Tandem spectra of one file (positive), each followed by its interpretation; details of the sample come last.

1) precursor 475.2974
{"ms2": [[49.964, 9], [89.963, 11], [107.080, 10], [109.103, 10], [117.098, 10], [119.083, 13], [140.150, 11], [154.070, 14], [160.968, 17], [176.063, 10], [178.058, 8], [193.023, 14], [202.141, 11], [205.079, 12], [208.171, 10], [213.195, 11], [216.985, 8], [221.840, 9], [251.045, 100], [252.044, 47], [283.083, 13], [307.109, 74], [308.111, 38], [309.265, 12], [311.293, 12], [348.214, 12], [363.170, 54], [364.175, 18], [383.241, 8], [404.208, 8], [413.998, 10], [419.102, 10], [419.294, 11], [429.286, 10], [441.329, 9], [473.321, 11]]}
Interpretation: Ion formula probably C28H44O4P+. It comes off at 489 s.

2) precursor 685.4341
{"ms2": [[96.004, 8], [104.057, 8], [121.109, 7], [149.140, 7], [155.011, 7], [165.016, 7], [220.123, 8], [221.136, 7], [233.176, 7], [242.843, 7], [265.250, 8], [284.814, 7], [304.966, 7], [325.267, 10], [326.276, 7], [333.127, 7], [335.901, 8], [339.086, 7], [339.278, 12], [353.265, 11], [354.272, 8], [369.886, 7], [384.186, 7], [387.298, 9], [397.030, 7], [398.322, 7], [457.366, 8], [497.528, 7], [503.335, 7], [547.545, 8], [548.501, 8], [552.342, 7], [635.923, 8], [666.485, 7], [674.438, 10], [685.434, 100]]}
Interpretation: Ion formula probably C42H63NaO4P+. Another ion of the same compound would help confirm this. It comes off at 517 s.

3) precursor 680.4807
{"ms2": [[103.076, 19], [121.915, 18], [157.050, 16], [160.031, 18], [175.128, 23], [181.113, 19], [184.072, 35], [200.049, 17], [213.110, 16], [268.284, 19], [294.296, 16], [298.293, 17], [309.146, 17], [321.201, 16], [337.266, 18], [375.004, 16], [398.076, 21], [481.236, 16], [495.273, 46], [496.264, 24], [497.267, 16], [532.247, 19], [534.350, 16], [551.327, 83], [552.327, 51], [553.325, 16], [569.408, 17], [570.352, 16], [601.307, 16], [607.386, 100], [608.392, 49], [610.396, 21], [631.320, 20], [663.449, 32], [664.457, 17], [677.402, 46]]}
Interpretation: Ion formula probably C42H67NO4P+. Estimated probability 0.58. It comes off at 552 s.
Peaks:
- m/z 663.449 C42H64O4P+ (NH3 lost)
- m/z 610.396 C37H57NO4P+ (C5H10 lost)
- m/z 607.386 C38H56O4P+ (C4H11N lost)
- m/z 569.408 C36H58O3P+
- m/z 552.327 C33H47NO4P+
- m/z 551.327 C34H48O4P+
- m/z 184.072 C5H15NO4P+

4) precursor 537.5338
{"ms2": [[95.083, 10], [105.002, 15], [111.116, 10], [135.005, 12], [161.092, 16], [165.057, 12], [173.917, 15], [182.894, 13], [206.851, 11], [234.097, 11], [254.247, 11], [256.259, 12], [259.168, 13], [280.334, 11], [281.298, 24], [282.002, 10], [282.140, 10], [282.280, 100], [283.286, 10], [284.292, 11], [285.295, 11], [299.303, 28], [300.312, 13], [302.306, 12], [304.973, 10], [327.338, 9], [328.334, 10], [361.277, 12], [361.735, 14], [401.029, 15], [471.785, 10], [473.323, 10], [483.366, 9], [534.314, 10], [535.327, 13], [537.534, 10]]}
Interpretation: Ion formula probably C34H69N2O2+. This scan alone may not settle the call. It comes off at 667 s.

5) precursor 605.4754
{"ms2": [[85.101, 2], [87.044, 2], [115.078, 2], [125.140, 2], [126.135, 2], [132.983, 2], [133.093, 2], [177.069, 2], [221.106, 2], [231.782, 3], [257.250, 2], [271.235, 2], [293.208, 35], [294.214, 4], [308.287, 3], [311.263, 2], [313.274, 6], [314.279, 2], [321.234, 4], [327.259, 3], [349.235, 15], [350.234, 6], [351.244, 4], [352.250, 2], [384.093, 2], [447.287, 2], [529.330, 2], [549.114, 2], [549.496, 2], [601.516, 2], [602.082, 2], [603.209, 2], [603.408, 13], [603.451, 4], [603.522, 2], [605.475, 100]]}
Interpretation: By mass alone: 87.044 C4H7O2+, 85.101 C6H13+. It comes off at 680 s.

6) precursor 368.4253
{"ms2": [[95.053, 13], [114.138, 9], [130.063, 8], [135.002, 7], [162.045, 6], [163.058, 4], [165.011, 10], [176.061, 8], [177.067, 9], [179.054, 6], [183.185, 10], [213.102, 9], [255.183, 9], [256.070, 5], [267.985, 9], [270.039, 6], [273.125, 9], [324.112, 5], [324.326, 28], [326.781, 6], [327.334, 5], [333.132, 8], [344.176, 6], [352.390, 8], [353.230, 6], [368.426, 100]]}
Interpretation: Ion formula probably C25H54N+. This scan alone may not settle the call. It comes off at 742 s.

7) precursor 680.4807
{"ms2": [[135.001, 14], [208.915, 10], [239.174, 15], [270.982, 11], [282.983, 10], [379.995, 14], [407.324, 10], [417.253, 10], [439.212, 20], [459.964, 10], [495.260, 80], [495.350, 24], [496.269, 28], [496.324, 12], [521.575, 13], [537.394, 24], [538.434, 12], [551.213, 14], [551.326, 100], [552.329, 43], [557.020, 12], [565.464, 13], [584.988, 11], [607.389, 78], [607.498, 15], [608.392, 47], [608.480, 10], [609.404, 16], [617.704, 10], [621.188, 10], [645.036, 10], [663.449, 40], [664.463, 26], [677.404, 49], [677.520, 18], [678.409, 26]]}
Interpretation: Ion formula probably C42H67NO4P+. Likely class: Organic phosphoric acids and derivatives. Estimated probability 0.58. It comes off at 775 s.
Peaks:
- m/z 663.449 C42H64O4P+ (NH3 lost)
- m/z 609.404 C38H58O4P+ (C4H9N lost)
- m/z 607.389 C38H56O4P+ (C4H11N lost)
- m/z 551.326 C34H48O4P+
- m/z 495.260 C30H40O4P+
- m/z 417.253 C25H38O3P+
- m/z 407.324 C22H48O4P+

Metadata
Study organism: Homo sapiens
Instrument: maXis
Preparation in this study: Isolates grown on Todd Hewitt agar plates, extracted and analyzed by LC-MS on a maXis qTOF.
Medium: Todd Hewitt agar
Material: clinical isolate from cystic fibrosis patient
Title: CF Strains Todd Hewitt Agar
